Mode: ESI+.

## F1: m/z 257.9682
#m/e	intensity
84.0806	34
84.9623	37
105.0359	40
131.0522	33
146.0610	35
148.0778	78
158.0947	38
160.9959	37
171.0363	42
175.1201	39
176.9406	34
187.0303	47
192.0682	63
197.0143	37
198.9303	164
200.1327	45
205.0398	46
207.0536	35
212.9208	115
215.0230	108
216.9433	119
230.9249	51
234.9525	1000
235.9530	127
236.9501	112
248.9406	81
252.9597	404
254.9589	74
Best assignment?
Reads as inorganic or metal-containing ion. Estimated probability 0.80. Elutes at 0.9 min.

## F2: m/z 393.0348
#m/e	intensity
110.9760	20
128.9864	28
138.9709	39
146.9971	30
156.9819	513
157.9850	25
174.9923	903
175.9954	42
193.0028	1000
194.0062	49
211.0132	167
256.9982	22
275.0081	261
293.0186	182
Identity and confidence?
Tentative formulas, best first: C10H19O12P2+, score 0.36; C11H13N4O10S+, score 0.21. Elutes at 0.4 min.

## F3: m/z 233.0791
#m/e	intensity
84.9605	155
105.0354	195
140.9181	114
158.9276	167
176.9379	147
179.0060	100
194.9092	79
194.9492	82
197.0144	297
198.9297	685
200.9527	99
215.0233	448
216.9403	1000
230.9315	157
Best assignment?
Reads as inorganic or metal-containing ion. This scan alone may not settle the call. Estimated probability 0.75. Elutes at 0.0 min.

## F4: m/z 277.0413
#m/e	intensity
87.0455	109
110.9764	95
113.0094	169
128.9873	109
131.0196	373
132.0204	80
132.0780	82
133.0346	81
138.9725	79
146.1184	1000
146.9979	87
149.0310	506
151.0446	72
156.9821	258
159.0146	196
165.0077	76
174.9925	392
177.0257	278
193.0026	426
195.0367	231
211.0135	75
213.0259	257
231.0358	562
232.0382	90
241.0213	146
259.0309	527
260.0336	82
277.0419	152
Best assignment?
Losses from the precursor: H2O to 259.0309, 2 H2O to 241.0213, CH2O2 to 231.0358, CH2O2 + H2O to 213.0259. Elutes at 0.3 min.

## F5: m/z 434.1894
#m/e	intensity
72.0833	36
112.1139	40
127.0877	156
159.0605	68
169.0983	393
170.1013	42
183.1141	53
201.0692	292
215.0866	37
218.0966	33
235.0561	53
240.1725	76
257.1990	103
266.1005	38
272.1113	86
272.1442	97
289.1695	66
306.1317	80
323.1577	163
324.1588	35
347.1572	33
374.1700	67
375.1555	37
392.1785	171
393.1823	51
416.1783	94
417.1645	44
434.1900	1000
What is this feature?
Likely formula C17H31N5O4S2 ([M+H]+, ion C17H32N5O4S2+). This scan alone may not settle the call. Estimated probability 0.81. Elutes at 0.4 min.
Assigned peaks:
  112.1139 = C7H14N+
  127.0877 = C6H11N2O+
  159.0605 = C6H11N2OS+
  169.0983 = C8H13N2O2+
  183.1141 = C9H15N2O2+
  201.0692 = C8H13N2O2S+
  235.0561 = C11H11N2O2S+
  240.1725 = C12H22N3O2+
  257.1990 = C12H25N4O2+
  266.1005 = C9H20N3O2S2+
  272.1442 = C12H22N3O2S+
  306.1317 = C12H24N3O2S2+
  374.1700 = C15H28N5O2S2+ loss of C2H4O2
  375.1555 = C15H27N4O3S2+ loss of C2H5NO
  392.1785 = C15H30N5O3S2+ loss of C2H2O
  416.1783 = C17H30N5O3S2+ loss of H2O
  417.1645 = C17H29N4O4S2+ loss of NH3
  434.1900 = precursor

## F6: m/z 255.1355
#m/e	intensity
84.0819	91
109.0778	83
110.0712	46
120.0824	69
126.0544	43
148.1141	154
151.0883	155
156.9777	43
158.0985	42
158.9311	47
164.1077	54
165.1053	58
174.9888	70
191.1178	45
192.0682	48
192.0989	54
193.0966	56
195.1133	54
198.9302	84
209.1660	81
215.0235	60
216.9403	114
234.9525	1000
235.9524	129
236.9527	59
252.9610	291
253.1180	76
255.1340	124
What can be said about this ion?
Best ion formula, uncertain: C12H19N2O4+. This scan alone may not settle the call. Some main peaks are unassigned, so the spectrum may be mixed. Elutes at 0.6 min.

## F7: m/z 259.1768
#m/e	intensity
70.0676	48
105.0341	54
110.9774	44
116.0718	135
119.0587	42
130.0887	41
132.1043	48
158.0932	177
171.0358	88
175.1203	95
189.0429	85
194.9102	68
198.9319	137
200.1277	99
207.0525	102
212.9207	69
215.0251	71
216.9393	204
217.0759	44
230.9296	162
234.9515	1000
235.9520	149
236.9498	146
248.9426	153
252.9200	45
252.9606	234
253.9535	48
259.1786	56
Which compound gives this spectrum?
The ion is C11H23N4O3+. This scan alone may not settle the call. Some main peaks are unassigned, so the spectrum may be mixed. Elutes at 0.9 min.

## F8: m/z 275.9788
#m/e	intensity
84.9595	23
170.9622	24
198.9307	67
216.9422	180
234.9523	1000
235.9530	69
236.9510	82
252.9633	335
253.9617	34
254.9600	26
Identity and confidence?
Reads as inorganic or metal-containing ion. Estimated probability 0.80. Elutes at 0.2 min.

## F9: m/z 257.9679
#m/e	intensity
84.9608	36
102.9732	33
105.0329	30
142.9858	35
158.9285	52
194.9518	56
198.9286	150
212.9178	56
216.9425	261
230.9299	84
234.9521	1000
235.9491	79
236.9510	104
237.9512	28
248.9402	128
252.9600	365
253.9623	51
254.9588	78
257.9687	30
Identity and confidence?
Reads as inorganic or metal-containing ion. Estimated probability 0.80. Elutes at 0.0 min.

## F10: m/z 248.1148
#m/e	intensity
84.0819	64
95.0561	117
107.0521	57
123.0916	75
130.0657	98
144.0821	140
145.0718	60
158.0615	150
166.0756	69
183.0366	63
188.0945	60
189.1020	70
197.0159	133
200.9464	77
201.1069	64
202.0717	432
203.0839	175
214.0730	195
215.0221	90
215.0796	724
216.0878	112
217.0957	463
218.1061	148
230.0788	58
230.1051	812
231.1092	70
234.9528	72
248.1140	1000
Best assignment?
Likely formula C11H13N5O2 ([M+H]+, ion C11H14N5O2+). This scan alone may not settle the call. Estimated probability 0.72. Elutes at 0.8 min.
Assigned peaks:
  84.0819 = C5H10N+
  123.0916 = C7H11N2+
  130.0657 = C9H8N+
  145.0718 = C4H9N4O2+
  188.0945 = C9H10N5+ loss of C2H4O2
  214.0730 = C10H8N5O+ loss of CH6O
  215.0796 = C10H9N5O+•
  216.0878 = C10H10N5O+ loss of CH4O
  217.0957 = C10H11N5O+•
  218.1061 = C10H12N5O+ loss of CH2O
  230.1051 = C11H12N5O+ loss of H2O
  248.1140 = precursor
Ranked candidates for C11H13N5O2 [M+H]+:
  12% CC(CO)c1cn2c3nc[nH]c3c(=O)n(C)c2n1 (in silico)
  88% not listed

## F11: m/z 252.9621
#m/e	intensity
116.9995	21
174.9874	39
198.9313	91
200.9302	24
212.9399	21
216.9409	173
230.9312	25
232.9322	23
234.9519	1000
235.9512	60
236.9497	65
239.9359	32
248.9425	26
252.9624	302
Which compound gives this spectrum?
Reads as inorganic or metal-containing ion. Estimated probability 0.80. Elutes at 0.1 min.

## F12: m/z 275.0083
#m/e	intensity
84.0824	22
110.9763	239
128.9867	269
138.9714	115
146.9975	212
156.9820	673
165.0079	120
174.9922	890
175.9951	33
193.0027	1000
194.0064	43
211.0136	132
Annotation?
Reads as metal adduct ion. Estimated probability 0.84. Elutes at 0.4 min.

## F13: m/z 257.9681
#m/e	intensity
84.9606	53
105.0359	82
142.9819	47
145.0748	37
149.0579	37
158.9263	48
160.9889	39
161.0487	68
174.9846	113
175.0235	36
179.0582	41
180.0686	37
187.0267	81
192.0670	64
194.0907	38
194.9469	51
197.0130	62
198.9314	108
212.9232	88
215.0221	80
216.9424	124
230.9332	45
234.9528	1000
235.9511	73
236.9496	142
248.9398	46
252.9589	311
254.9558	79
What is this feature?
Reads as inorganic or metal-containing ion. Estimated probability 0.80. Elutes at 1.0 min.

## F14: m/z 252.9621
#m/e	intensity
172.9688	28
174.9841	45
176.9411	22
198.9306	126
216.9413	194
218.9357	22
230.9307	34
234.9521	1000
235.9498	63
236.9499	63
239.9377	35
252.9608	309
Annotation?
Reads as inorganic or metal-containing ion. Estimated probability 0.80. Elutes at 0.0 min.

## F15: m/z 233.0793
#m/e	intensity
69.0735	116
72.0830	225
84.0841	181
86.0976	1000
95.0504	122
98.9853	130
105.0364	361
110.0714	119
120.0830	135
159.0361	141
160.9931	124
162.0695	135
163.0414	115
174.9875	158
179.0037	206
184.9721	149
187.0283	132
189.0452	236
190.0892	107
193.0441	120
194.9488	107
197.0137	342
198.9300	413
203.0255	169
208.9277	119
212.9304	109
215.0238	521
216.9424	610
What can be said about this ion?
Low-mass fragments fit 95.0504 C6H7O+, 86.0976 C5H12N+. Elutes at 0.8 min.

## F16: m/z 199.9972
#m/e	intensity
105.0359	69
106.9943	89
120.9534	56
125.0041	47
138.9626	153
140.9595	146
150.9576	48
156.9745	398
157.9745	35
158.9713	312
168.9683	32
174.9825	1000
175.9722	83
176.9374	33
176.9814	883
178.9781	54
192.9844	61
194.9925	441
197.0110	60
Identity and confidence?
Reads as inorganic or metal-containing ion. Estimated probability 0.80. Elutes at 0.1 min.

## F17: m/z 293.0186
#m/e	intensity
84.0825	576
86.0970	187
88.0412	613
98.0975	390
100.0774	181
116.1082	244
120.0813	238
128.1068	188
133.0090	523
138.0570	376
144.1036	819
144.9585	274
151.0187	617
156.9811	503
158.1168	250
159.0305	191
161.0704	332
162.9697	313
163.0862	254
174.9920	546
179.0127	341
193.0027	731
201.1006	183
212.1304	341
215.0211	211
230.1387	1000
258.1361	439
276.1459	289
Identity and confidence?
Low-mass fragments fit 86.0970 C5H12N+. Elutes at 0.4 min.

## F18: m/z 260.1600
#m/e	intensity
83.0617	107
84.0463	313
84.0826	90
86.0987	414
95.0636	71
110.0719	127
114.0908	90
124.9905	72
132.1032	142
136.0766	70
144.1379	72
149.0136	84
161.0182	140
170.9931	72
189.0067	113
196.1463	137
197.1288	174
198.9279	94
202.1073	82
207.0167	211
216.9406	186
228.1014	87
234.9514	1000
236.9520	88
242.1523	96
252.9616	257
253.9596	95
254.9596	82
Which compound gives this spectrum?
Best ion formula, uncertain: C11H22N3O4+. This scan alone may not settle the call. Some main peaks are unassigned, so the spectrum may be mixed. Elutes at 0.6 min.

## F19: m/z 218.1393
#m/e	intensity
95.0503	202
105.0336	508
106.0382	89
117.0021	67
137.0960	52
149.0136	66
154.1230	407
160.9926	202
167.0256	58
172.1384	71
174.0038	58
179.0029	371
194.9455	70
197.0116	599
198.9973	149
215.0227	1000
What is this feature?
Best ion formula, uncertain: C10H20NO4+. Some main peaks are unassigned, so the spectrum may be mixed. Elutes at 1.0 min.

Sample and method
Organism: Homo sapiens
Mass spectrometer: impact
Study design: Fecal metabolomics of children and adolescents with type 1 diabetes compared with healthy controls. Stool extracts were analysed by untargeted LC-MS/MS, with solvent, resuspension and no-injection blanks and standard mixes as controls.
Run details: extract: methanol-water (1:1); material: feces; clinical group: type 1 diabetes; method: C18 reverse phase, positive ESI, Bruker Maxis Impact
Dataset: SEED Grants - - Fecal
